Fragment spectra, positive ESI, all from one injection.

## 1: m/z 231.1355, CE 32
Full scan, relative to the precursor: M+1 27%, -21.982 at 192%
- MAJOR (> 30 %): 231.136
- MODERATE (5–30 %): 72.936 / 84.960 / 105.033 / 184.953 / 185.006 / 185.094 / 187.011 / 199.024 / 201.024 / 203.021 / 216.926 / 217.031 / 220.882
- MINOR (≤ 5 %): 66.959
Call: Best ion formula, uncertain: C13H20NaO2+. This ion alone may not settle the call. Elutes at 13.0 min.

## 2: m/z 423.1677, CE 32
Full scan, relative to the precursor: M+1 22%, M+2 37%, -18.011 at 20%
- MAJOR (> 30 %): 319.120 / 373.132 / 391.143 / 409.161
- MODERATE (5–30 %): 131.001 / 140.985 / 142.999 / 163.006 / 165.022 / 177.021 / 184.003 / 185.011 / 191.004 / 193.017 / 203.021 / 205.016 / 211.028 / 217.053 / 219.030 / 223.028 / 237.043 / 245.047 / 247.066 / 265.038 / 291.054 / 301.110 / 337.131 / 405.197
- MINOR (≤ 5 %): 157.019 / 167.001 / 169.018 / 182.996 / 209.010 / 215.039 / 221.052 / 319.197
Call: Likely metal adduct ion. Estimated probability 0.56. Elutes at 12.9 min.

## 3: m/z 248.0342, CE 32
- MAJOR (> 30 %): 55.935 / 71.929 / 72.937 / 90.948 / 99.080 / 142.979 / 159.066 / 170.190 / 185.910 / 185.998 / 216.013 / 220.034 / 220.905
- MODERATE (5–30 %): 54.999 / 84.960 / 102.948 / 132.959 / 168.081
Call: Likely inorganic or metal-containing ion. Estimated probability 0.80. Elutes at 12.9 min.

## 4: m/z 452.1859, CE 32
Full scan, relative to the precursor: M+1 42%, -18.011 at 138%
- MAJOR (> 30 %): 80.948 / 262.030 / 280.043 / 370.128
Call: Likely iron adduct ion: FeC17H37N4O4Cl+. A better scan would help confirm this. Estimated probability 0.74. Elutes at 12.9 min.

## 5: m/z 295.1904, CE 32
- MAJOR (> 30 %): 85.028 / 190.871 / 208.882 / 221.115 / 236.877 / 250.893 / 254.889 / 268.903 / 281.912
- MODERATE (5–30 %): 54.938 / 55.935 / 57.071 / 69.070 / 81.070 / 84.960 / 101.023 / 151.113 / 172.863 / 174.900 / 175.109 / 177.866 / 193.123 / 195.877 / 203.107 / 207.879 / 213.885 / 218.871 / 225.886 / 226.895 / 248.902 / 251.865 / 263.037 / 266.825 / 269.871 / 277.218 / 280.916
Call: Composition C17H27O4+; not identified further. A better scan would help confirm this. Some main peaks are unassigned, so the spectrum may be mixed. The spectrum may be mixed. Elutes at 12.9 min.

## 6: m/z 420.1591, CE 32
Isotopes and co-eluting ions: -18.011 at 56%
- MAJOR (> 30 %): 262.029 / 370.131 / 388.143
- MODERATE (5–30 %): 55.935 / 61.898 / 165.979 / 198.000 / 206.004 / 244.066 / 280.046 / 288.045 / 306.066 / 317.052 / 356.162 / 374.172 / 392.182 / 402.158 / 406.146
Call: Likely iron adduct ion: FeC18H35NO4Cl+. Estimated probability 0.61. Elutes at 12.9 min.

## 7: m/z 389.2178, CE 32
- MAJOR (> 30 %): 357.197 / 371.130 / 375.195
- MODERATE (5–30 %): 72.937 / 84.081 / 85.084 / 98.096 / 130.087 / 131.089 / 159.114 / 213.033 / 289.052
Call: Fragments with one fitting formula: 130.087 C6H12NO2+, 98.096 C6H12N+, 84.081 C5H10N+. Often a marker: 84.081 (lysine or pipecolate immonium); isomers are possible. Formula: undetermined. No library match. The spectrum may be mixed. Elutes at 12.9 min.

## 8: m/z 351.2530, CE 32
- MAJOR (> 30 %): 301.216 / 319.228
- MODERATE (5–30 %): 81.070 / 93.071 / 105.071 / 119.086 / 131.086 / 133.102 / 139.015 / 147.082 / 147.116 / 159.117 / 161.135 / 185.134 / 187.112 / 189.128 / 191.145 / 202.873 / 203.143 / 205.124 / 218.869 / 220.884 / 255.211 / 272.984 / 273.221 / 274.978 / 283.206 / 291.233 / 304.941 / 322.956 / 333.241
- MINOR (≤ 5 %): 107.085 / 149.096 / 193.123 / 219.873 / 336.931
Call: C21H35O4+; most likely C21H34O4 as [M+H]+. No structure assigned. A better scan would help confirm this. Estimated probability 0.71. The spectrum may be mixed. Elutes at 12.9 min.
Assigned peaks: 81.070: C6H9+; 93.071: C7H9+; 107.085: C8H11+; 119.086: C9H11+; 131.086: C10H11+; 133.102: C10H13+; 147.116: C11H15+; 149.096: C10H13O+; 159.117: C12H15+; 187.112: C13H15O+; 189.128: C13H17O+; 193.123: C12H17O2+; 203.143: C14H19O+; 255.211: C19H27+; 273.221: C19H29O+; 283.206: C20H27O+; 301.216: C20H29O2+; 319.228: C20H31O3+

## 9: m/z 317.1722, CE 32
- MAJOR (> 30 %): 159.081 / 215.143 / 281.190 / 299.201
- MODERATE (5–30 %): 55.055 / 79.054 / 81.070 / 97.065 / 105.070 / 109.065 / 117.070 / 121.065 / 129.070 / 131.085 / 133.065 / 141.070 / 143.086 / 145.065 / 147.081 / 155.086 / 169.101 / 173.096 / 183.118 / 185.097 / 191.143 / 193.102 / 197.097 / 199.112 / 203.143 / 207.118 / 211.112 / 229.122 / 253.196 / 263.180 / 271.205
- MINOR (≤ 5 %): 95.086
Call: Best ion formula, uncertain: C17H26NaO4+. This ion alone may not settle the call. Estimated probability 0.83. The spectrum may be mixed. Elutes at 12.9 min.
Assigned peaks: 55.055: C4H7+; 79.054: C6H7+; 81.070: C6H9+; 95.086: C7H11+; 97.065: C6H9O+; 105.070: C8H9+; 109.065: C7H9O+; 117.070: C9H9+; 121.065: C8H9O+; 129.070: C10H9+; 131.085: C10H11+; 133.065: C9H9O+; 141.070: C11H9+; 143.086: C11H11+; 145.065: C10H9O+; 147.081: C10H11O+; 155.086: C12H11+; 159.081: C11H11O+; 169.101: C13H13+; 173.096: C12H13O+; 191.143: C13H19O+; 193.102: C15H13+; 197.097: C14H13O+; 199.112: C14H15O+; 203.143: C14H19O+; 207.118: C16H15+; 211.112: C15H15O+; 215.143: C15H19O+; 229.122: C15H17O2+

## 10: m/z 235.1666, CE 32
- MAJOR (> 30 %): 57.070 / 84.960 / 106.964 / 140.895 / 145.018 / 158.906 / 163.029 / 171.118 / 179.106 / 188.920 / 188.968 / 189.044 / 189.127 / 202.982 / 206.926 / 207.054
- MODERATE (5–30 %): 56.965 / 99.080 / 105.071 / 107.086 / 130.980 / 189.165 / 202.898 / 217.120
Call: Fragments with one fitting formula: 57.070 C4H9+. Formula: undetermined. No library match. The spectrum may be mixed. Elutes at 13.0 min.

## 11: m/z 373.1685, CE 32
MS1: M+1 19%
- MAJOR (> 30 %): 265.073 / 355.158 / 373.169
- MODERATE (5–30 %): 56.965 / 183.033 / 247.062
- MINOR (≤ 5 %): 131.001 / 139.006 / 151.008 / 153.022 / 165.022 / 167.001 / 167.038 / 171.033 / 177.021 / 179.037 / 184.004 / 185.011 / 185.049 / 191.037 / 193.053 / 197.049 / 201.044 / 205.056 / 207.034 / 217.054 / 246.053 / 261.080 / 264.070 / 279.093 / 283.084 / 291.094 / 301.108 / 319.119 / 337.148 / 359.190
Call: Likely calcium adduct ion: CaC17H32NO3Cl+. Estimated probability 0.68. Elutes at 12.9 min.

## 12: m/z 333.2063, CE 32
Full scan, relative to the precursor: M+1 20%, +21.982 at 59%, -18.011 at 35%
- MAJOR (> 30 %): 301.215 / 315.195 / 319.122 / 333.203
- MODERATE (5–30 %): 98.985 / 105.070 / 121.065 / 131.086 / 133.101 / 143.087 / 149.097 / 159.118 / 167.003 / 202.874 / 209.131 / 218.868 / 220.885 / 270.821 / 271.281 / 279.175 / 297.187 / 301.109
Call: Mass differences fit H2O to 315.195, 3 H2O to 279.175. Fragments with one fitting formula: 159.118 C12H15+, 133.101 C10H13+, 131.086 C10H11+, 121.065 C8H9O+, 105.070 C8H9+. Formula: undetermined. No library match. Elutes at 12.9 min.

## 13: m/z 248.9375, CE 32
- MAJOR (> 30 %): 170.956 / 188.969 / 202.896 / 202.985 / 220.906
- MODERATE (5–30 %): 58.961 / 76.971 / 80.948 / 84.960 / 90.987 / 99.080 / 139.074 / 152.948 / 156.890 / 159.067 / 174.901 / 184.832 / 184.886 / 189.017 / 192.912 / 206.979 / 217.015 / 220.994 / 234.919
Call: Likely inorganic or metal-containing ion. Estimated probability 0.80. The spectrum may be mixed. Elutes at 12.9 min.

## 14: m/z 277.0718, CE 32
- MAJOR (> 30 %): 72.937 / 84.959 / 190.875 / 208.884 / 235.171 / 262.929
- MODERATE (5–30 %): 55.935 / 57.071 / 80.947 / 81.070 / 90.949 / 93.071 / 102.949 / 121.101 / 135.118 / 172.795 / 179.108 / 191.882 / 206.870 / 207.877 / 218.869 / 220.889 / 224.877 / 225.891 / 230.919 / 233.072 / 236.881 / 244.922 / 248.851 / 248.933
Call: Likely inorganic or metal-containing ion. Estimated probability 0.80. The spectrum may be mixed. Elutes at 13.0 min.

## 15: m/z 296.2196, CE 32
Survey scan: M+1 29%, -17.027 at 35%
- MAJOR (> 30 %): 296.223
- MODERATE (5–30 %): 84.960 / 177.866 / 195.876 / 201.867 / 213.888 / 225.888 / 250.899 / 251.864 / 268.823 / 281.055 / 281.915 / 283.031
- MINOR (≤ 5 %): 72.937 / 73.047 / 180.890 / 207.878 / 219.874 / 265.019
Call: Likely inorganic or metal-containing ion. Estimated probability 0.80. Elutes at 13.0 min.

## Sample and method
Organism or sample type: Homo sapiens
Mass spectrometer: Thermo Q Exactive HF-X Orbitrap
Material: seminal plasma
Birth outcome: Not-live birth
Clinical group: low semen quality
This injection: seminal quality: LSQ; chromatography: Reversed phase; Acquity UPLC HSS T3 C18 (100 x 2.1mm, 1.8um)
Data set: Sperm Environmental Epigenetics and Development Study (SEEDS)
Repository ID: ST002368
